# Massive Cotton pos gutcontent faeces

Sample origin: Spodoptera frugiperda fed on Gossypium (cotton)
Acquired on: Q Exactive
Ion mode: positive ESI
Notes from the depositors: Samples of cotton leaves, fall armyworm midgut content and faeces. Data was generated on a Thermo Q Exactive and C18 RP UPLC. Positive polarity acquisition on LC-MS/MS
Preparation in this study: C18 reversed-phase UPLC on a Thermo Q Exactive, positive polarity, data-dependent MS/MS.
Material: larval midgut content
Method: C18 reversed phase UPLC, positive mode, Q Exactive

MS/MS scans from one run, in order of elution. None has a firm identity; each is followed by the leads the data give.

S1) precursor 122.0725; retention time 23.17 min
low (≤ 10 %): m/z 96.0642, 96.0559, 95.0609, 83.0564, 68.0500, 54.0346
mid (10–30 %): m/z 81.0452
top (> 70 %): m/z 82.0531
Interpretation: C6H8N3+; most likely C6H7N3 as [M+H]+. No structure assigned.
Peaks: 54.0346: C3H4N+ (loss of C3H4N2) | 68.0500: C4H6N+ (loss of C2H2N2) | 81.0452: C4H5N2+ (loss of C2H3N) | 95.0609: C5H7N2+ (loss of HCN) | 96.0559: C4H6N3+ (loss of C2H2)

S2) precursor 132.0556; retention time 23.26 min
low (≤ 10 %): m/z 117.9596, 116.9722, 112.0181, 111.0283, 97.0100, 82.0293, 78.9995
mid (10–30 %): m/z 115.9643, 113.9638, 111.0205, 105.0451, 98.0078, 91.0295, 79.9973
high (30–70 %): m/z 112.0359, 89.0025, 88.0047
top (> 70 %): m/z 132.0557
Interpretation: Composition C7H6N3+; not identified further. Possibly formed in the source.

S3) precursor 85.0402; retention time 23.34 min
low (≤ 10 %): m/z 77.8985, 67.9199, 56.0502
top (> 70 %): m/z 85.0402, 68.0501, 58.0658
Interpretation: Not annotated.

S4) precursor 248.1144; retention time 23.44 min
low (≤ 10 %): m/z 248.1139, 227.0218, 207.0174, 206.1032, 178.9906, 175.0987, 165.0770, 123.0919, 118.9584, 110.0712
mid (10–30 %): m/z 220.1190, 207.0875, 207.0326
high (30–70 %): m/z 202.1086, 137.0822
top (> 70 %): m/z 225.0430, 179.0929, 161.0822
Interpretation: Tentative composition C11H14N5O2+.
Peaks: 110.0712: C5H8N3+ | 123.0919: C7H11N2+ | 137.0822: C6H9N4+ | 161.0822: C8H9N4+ (loss of C3H5NO2) | 165.0770: C7H9N4O+ (loss of C4H5NO) | 175.0987: C9H11N4+ (loss of C2H3NO2) | 179.0929: C8H11N4O+ (loss of C3H3NO) | 202.1086: C10H12N5+ (loss of CH2O2) | 206.1032: C9H12N5O+ (loss of C2H2O) | 207.0875: C9H11N4O2+ (loss of C2H3N) | 220.1190: C10H14N5O+ (loss of CO) | 248.1139: C11H14N5O2+ (precursor)

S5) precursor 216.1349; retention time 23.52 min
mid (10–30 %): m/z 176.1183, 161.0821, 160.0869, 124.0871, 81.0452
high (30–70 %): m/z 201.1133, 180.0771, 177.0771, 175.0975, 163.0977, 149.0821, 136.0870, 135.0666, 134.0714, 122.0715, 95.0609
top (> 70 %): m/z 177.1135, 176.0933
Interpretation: By mass alone: 124.0871 C6H10N3+, 95.0609 C5H7N2+, 81.0452 C4H5N2+.

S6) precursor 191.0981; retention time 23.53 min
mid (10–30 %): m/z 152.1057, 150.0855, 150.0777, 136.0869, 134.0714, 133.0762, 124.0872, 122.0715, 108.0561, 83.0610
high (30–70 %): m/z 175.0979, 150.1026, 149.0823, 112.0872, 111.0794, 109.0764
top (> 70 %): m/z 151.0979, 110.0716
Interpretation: By mass alone: 112.0872 C5H10N3+, 83.0610 C4H7N2+.

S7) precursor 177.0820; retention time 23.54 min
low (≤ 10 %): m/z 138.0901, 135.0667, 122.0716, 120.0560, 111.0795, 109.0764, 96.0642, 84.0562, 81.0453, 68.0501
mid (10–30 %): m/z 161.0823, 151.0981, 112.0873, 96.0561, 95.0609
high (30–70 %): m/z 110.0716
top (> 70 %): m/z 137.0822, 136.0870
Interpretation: By mass alone: 112.0873 C5H10N3+, 84.0562 C3H6N3+, 68.0501 C4H6N+.

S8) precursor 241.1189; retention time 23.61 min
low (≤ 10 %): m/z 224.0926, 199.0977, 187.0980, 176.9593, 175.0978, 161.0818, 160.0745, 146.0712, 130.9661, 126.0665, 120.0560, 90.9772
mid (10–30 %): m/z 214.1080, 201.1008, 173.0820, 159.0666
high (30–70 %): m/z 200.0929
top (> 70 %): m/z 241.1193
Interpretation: Tentative composition C12H13N6+. Another ion of the same compound would help confirm this.
Peaks: 120.0560: C6H6N3+ | 146.0712: C8H8N3+ (loss of C4H5N3) | 159.0666: C8H7N4+ (loss of C4H6N2) | 160.0745: C8H8N4+• | 161.0818: C8H9N4+ (loss of C4H4N2) | 173.0820: C9H9N4+ (loss of C3H4N2) | 175.0978: C9H11N4+ (loss of C3H2N2) | 187.0980: C10H11N4+ (loss of C2H2N2) | 199.0977: C11H11N4+ (loss of CH2N2) | 200.0929: C10H10N5+ (loss of C2H3N) | 201.1008: C10H11N5+• | 241.1193: C12H13N6+ (precursor)

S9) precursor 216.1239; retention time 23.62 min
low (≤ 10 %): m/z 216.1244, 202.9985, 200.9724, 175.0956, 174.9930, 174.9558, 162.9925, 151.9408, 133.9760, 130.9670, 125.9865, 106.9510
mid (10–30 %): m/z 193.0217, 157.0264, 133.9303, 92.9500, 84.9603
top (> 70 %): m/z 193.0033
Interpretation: Tentative composition C11H14N5+. This scan alone may not settle the call. Much of the strong signal is not assigned to this ion.

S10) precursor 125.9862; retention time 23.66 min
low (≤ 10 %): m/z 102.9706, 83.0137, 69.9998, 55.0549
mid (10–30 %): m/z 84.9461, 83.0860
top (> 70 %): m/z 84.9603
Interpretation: Reads as inorganic or metal-containing ion.

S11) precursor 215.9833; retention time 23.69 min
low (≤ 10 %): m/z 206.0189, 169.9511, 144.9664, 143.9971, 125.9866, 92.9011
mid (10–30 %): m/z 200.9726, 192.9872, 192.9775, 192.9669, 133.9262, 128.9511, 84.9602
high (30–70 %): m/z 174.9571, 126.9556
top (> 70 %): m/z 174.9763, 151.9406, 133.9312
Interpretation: Reads as inorganic or metal-containing ion.

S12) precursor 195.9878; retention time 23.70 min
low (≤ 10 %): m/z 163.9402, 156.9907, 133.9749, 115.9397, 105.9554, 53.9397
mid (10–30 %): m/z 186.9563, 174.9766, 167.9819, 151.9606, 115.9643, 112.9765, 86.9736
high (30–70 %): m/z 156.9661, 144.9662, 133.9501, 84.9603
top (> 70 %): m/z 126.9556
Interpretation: Reads as inorganic or metal-containing ion.

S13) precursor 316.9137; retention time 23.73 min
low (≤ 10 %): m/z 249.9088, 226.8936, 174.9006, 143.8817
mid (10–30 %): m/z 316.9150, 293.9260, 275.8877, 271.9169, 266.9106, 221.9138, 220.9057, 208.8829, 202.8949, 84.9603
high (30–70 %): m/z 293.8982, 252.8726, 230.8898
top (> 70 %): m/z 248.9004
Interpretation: Reads as inorganic or metal-containing ion.

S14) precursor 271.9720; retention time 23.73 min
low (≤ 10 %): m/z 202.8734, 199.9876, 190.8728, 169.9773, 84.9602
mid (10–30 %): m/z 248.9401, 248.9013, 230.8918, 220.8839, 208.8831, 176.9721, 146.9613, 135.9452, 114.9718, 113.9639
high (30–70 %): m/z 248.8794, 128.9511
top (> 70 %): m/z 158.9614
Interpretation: Reads as inorganic or metal-containing ion.

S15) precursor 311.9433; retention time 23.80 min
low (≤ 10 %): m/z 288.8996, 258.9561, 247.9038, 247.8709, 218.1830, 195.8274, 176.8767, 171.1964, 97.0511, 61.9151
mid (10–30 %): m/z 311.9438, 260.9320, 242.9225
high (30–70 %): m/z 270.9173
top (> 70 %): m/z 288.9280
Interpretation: Reads as inorganic or metal-containing ion.

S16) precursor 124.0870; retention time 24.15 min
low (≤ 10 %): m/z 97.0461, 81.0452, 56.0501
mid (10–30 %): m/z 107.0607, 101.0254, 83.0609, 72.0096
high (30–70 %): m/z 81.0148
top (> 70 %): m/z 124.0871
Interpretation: Composition C6H10N3+; not identified further.

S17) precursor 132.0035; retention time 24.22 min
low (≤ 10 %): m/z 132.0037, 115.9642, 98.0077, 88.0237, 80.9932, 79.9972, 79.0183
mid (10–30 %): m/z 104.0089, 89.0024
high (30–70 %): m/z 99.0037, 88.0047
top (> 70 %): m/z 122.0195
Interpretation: Mass differences fit CO to 104.0089.

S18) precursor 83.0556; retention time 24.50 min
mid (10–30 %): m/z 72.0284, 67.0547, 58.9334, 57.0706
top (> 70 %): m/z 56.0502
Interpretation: No confident match or formula.

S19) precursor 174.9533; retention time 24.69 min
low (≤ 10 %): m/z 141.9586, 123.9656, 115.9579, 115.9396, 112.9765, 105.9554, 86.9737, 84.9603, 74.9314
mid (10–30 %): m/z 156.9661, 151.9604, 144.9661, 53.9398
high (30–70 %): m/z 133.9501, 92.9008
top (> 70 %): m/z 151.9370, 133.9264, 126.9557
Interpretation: Reads as inorganic or metal-containing ion.

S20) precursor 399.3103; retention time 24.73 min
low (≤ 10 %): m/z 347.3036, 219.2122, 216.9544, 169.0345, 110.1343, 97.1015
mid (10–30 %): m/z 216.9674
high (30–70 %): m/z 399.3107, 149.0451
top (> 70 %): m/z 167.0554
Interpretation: Reads as siloxane background ion.

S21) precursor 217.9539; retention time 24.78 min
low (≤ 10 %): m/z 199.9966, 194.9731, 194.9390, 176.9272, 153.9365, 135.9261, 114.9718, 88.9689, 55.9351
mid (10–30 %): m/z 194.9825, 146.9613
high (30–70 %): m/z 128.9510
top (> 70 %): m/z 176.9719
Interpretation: Reads as inorganic or metal-containing ion.

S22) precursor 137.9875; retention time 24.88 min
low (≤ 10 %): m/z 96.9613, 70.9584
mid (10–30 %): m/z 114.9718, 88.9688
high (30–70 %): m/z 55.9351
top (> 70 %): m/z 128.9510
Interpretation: Reads as inorganic or metal-containing ion.

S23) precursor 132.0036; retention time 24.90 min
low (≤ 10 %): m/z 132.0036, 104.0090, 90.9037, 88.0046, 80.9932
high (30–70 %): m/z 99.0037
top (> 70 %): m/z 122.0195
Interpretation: Probably not a sample metabolite as such: magnesium adduct ion, MgC4H5O2Na+.

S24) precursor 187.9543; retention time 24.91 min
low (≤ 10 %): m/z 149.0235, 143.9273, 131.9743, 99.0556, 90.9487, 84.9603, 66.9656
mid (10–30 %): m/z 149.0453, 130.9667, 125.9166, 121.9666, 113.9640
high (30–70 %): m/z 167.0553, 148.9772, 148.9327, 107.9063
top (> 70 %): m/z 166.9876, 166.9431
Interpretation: Reads as inorganic or metal-containing ion.

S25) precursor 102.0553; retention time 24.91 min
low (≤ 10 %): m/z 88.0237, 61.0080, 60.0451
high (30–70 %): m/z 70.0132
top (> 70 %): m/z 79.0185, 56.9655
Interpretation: Tentative composition C4H8NO2+. Much of the strong signal is not assigned to this ion.

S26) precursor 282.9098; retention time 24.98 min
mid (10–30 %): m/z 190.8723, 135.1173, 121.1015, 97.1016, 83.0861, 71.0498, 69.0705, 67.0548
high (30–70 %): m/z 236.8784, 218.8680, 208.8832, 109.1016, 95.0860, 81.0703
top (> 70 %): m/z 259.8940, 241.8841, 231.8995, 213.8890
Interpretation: Reads as inorganic or metal-containing ion.
